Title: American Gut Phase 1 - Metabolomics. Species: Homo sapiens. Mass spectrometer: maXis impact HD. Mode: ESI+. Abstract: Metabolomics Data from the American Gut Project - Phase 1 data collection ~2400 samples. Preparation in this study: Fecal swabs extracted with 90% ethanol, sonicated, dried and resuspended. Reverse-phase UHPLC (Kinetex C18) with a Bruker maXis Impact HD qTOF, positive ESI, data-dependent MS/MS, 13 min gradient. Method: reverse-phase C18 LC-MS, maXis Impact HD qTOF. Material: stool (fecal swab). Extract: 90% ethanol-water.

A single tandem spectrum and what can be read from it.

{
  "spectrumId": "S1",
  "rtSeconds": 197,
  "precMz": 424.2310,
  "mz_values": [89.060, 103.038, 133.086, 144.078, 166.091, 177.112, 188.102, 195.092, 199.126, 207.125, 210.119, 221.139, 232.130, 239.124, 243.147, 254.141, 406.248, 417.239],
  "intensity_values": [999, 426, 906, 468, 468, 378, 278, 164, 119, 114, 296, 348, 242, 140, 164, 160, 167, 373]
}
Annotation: Tentative composition C22H34NO7+. A better scan would help confirm this.
Annotated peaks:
- 89.060 C4H9O2+
- 103.038 C4H7O3+
- 177.112 C8H17O4+
- 207.125 C12H17NO2+•
- 221.139 C10H21O5+
